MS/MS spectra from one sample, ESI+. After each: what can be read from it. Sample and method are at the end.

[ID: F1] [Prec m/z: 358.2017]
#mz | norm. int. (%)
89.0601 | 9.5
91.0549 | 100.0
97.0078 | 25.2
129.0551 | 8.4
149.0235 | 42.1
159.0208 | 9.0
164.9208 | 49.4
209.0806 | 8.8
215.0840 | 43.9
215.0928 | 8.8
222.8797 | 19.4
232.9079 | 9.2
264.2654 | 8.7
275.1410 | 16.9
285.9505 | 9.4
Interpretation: Best ion formula, uncertain: C21H28NO4+. This scan alone may not settle the call. tR 12.6 min. Energy setting: 27.5.

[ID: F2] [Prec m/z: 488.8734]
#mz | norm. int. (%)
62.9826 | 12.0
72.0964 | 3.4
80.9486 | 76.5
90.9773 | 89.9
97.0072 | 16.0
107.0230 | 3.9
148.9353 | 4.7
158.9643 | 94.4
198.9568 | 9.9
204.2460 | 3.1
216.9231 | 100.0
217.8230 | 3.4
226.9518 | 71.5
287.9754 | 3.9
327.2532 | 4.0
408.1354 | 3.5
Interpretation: Likely inorganic or metal-containing ion. (p = 0.80). tR 12.6 min. Energy setting: 27.5.

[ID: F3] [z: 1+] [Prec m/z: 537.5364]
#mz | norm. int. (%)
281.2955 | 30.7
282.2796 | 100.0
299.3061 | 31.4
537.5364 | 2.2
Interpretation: Likely N-[2-(hexadecanoylamino)ethyl]hexadecanamide, CCCCCCCCCCCCCCCC(=O)NCCNC(=O)CCCCCCCCCCCCCCC or a close isomer (C34H68N2O2, [M+H]+). Likely class: Fatty Acyls. (p = 0.73). tR 12.7 min. Energy setting: 27.5.
Peaks: 281.2955: C18H37N2+; 282.2796: C18H36NO+; 299.3061: C18H39N2O+; 537.5364: C34H69N2O2+ (precursor)
Structure candidates for C34H68N2O2 [M+H]+, most likely first: N-[2-(hexadecanoylamino)ethyl]hexadecanamide, CCCCCCCCCCCCCCCC(=O)NCCNC(=O)CCCCCCCCCCCCCCC: 0.73; 2-hexyl-N-[2-(2-hexyldecanoylamino)ethyl]decanamide, CCCCCCCCC(CCCCCC)C(=O)NCCNC(=O)C(CCCCCC)CCCCCCCC: 0.04; none of these: 0.23

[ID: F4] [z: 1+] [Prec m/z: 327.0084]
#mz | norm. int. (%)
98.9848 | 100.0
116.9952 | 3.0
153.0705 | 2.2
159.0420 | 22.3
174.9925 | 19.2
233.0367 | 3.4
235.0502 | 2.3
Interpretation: Best ion formula, uncertain: C9H19Cl3O4P+. tR 12.7 min. Energy setting: 27.5.

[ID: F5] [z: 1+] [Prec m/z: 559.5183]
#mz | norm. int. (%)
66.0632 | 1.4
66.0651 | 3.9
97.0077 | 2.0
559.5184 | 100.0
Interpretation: Composition C34H68N2NaO2+; not identified further. Another ion of the same compound would help confirm this. tR 12.7 min. Energy setting: 27.5.

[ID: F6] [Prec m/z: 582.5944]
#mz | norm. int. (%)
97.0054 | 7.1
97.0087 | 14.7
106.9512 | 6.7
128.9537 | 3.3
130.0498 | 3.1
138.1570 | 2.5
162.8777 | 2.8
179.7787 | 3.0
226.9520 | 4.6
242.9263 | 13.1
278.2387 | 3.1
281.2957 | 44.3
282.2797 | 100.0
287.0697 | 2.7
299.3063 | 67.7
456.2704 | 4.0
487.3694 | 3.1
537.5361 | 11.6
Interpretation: [M+NH4]+ of C36H72N2O2; a weak lead is N-[2-(hexadecanoylamino)ethyl]octadecanamide, CCCCCCCCCCCCCCCCCC(=O)NCCNC(=O)CCCCCCCCCCCCCCC or something close to it. (p = 0.64). tR 12.7 min. Energy setting: 27.5.
Peaks: 281.2957: C18H37N2+; 282.2797: C18H36NO+; 299.3063: C18H39N2O+; 537.5361: C34H69N2O2+ loss of C2H7N
Structure candidates for C36H72N2O2 [M+NH4]+, most likely first: N-[2-(hexadecanoylamino)ethyl]octadecanamide, CCCCCCCCCCCCCCCCCC(=O)NCCNC(=O)CCCCCCCCCCCCCCC: 0.64; none of these: 0.36

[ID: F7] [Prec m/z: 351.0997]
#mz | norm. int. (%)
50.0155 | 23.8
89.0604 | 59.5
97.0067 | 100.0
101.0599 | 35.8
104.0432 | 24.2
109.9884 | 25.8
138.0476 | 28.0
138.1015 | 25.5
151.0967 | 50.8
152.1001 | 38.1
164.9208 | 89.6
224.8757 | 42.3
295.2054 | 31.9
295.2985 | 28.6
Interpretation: Composition C19H20KO4+; not identified further. Another ion of the same compound would help confirm this. Much of the strong signal is not assigned to this ion. tR 12.7 min. Energy setting: 27.5.

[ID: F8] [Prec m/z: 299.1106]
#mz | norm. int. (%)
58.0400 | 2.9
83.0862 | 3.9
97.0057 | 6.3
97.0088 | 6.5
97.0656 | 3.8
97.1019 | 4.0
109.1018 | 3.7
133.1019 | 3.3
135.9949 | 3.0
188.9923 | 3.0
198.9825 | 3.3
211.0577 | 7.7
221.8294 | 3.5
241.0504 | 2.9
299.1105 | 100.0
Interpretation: Likely Triethyl citrate, CCOC(=O)CC(O)(CC(=O)OCC)C(=O)OCC (C12H20O7, [M+Na]+). This scan alone may not settle the call. (p = 0.82). tR 12.7 min. Energy setting: 27.5.
Peaks: 83.0862: C6H11+; 97.0656: C6H9O+; 97.1019: C7H13+; 109.1018: C8H13+; 133.1019: C10H13+; 211.0577: C8H12NaO5+ loss of C4H8O2; 299.1105: C12H20NaO7+ (precursor)
Structure candidates for C12H20O7 [M+Na]+, most likely first: Triethyl citrate, CCOC(=O)CC(O)(CC(=O)OCC)C(=O)OCC: 0.82; none of these: 0.18

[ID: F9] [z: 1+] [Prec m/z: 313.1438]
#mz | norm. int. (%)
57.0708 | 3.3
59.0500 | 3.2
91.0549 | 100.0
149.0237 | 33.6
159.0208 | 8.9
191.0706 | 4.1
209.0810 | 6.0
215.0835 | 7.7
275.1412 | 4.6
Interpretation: Likely Benzyl butyl phthalate, CCCCOC(=O)c1ccccc1C(=O)OCc1ccccc1 or a close isomer (C19H20O4, [M+H]+). (p = 0.83). tR 12.7 min. Energy setting: 27.5.
Peaks: 91.0549: C7H7+; 149.0237: C8H5O3+; 191.0706: C11H11O3+; 209.0810: C11H13O4+
Structure candidates for C19H20O4 [M+H]+, most likely first: Benzyl butyl phthalate, CCCCOC(=O)c1ccccc1C(=O)OCc1ccccc1: 0.83; none of these: 0.17

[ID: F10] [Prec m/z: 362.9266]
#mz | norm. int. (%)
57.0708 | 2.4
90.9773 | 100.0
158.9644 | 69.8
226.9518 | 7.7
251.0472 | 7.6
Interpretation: Reads as salt cluster ion (C5H5O10Na6+). (p = 0.94). tR 12.7 min. Energy setting: 27.5.

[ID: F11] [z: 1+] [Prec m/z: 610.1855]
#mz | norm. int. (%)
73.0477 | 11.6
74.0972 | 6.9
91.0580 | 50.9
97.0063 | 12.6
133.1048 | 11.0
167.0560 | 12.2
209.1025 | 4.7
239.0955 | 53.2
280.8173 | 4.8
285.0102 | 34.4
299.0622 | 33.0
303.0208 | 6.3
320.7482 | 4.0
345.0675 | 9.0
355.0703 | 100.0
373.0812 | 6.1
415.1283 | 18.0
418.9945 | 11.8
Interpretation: Likely siloxane background ion. (p = 0.95). tR 12.7 min. Energy setting: 27.5.

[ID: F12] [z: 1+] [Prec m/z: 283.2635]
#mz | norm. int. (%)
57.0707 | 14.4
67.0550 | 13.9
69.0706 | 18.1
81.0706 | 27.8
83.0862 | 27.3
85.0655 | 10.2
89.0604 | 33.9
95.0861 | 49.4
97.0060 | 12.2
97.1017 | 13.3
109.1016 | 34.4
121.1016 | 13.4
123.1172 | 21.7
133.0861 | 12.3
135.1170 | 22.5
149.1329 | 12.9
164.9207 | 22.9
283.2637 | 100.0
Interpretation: Ion C18H35O2+, likely [M+H]+ of C18H34O2; structure open. (p = 0.79). tR 12.7 min. Energy setting: 27.5.
Peaks: 57.0707: C4H9+; 67.0550: C5H7+; 69.0706: C5H9+; 81.0706: C6H9+; 83.0862: C6H11+; 85.0655: C5H9O+; 95.0861: C7H11+; 97.1017: C7H13+; 109.1016: C8H13+; 121.1016: C9H13+; 123.1172: C9H15+; 135.1170: C10H15+; 149.1329: C11H17+; 283.2637: C18H35O2+ (precursor)

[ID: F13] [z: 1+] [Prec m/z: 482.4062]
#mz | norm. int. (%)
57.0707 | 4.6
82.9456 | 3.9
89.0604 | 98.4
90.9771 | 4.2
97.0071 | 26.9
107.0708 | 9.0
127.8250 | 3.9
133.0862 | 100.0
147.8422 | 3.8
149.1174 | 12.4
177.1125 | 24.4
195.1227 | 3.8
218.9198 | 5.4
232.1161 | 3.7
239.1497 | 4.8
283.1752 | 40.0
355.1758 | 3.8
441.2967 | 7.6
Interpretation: Ion C25H56NO7+, likely [M+NH4]+ of C25H52O7; structure open. (p = 0.90). tR 12.7 min. Energy setting: 27.5.
Peaks: 57.0707: C4H9+; 107.0708: C4H11O3+; 149.1174: C7H17O3+; 239.1497: C10H23O6+; 283.1752: C12H27O7+
Structure candidates for C25H52O7 [M+NH4]+, most likely first: CCCCCCCCCCCCCOCCOCCOCCOCCOCCOCCO: 0.27; CCCCCCCCCCCC(C)OCCOCCOCCOCCOCCOCCO (in silico): 0.08; none of these: 0.65

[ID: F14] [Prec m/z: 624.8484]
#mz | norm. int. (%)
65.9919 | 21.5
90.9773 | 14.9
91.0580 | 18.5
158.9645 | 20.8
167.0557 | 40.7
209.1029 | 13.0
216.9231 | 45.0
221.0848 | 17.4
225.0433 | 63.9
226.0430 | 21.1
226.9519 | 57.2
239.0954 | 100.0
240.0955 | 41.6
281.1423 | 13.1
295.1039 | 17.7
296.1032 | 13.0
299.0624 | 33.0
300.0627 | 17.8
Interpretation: Likely inorganic or metal-containing ion. (p = 0.80) The spectrum may be mixed. tR 12.7 min. Energy setting: 27.5.

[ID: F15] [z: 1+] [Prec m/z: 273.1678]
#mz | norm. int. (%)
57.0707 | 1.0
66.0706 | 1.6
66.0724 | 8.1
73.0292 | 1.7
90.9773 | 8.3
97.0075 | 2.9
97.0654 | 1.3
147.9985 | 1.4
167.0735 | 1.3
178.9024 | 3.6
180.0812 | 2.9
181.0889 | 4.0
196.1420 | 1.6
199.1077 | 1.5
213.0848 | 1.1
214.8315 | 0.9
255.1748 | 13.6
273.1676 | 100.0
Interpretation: Composition C12H26NaO5+; not identified further. Another ion of the same compound would help confirm this. The spectrum may be mixed. tR 12.7 min. Energy setting: 27.5.

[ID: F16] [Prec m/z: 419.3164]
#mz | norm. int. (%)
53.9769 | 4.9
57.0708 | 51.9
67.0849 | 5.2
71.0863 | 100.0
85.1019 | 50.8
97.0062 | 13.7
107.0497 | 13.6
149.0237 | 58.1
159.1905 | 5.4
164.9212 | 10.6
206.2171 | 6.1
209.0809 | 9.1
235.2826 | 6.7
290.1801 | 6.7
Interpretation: By mass alone: 107.0497 C7H7O+, 85.1019 C6H13+. tR 12.7 min. Energy setting: 27.5.

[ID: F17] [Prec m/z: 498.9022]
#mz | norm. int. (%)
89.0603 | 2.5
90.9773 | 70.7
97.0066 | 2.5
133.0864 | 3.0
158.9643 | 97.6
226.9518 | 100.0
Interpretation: Reads as salt cluster ion (C7H3O10F6Na6+). (p = 0.96). tR 12.8 min. Energy setting: 27.5.

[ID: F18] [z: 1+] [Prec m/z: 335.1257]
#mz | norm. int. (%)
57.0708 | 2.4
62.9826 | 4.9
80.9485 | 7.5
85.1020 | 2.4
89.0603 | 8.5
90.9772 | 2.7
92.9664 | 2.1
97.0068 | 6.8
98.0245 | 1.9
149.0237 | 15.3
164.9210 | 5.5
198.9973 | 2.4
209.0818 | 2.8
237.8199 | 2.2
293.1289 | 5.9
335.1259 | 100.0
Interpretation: Composition C19H20NaO4+; not identified further. Another ion of the same compound would help confirm this. tR 12.8 min. Energy setting: 27.5.

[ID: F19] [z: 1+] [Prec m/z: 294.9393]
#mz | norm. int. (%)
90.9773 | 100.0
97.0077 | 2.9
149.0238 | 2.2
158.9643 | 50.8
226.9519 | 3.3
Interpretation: Likely inorganic or metal-containing ion. (p = 0.80). tR 12.8 min. Energy setting: 27.5.

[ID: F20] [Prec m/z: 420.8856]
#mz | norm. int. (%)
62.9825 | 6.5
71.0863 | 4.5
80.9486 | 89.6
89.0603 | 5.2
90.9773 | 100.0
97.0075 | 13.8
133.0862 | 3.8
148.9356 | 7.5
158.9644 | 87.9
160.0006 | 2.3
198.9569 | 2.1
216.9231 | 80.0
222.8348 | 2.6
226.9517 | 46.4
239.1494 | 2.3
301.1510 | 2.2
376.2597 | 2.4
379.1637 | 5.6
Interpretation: Likely inorganic or metal-containing ion. (p = 0.80). tR 12.8 min. Energy setting: 27.5.

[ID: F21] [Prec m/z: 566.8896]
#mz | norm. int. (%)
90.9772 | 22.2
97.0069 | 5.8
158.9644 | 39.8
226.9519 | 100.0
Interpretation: Likely inorganic or metal-containing ion. (p = 0.80). tR 12.8 min. Energy setting: 27.5.

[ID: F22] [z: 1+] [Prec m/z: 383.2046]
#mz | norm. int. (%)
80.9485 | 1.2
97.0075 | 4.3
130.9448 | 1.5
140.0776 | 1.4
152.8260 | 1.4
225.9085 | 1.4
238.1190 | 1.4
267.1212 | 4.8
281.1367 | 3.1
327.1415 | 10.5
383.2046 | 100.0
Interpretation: Tentatively Tributyl citrate, CCCCOC(=O)CC(O)(CC(=O)OCCCC)C(=O)OCCCC (C18H32O7, [M+Na]+). (p = 0.57). tR 12.8 min. Energy setting: 27.5.
Peaks: 267.1212: C12H20NaO5+; 281.1367: C13H22NaO5+; 327.1415: C14H24NaO7+ loss of C4H8; 383.2046: C18H32NaO7+ (precursor)
Structure candidates for C18H32O7 [M+Na]+, most likely first: Tributyl citrate, CCCCOC(=O)CC(O)(CC(=O)OCCCC)C(=O)OCCCC: 0.57; tris(2-methylpropyl) 2-hydroxypropane-1,2,3-tricarboxylate, CC(C)COC(=O)CC(O)(CC(=O)OCC(C)C)C(=O)OCC(C)C: 0.07; none of these: 0.36

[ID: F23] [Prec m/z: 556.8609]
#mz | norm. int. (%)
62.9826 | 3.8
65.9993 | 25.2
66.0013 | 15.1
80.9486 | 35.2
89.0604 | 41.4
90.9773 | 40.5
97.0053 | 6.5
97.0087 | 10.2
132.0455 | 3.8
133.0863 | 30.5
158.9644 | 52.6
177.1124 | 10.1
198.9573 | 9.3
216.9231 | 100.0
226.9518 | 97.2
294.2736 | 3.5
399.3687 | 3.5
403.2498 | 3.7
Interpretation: Likely inorganic or metal-containing ion. (p = 0.80). tR 12.8 min. Energy setting: 27.5.

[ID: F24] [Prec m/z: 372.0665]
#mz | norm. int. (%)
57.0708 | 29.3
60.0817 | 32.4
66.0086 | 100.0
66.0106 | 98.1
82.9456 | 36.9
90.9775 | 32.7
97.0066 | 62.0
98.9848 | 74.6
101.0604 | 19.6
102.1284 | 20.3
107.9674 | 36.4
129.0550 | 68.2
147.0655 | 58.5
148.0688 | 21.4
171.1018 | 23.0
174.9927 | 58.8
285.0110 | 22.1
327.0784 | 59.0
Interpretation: By mass alone: 171.1018 C9H15O3+, 147.0655 C6H11O4+, 129.0550 C6H9O3+, 102.1284 C6H16N+, 101.0604 C5H9O2+. The spectrum may be mixed. tR 12.8 min. Energy setting: 27.5.

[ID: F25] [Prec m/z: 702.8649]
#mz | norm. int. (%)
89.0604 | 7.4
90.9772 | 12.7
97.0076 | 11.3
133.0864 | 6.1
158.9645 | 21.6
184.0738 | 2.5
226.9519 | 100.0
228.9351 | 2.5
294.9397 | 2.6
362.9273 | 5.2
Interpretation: By mass alone: 133.0864 C6H13O3+, 89.0604 C4H9O2+. tR 12.8 min. Energy setting: 27.5.

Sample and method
Source: Homo sapiens
Instrument: Thermo Q Exactive Orbitrap
Sample: extract: ACN phase; material: Adipocyte spheroids; time: day 0; method: ACN phase; reversed phase C18; positive mode; treatment: adipogenic differentiation cocktail; strain: TERT-hWA
Dataset: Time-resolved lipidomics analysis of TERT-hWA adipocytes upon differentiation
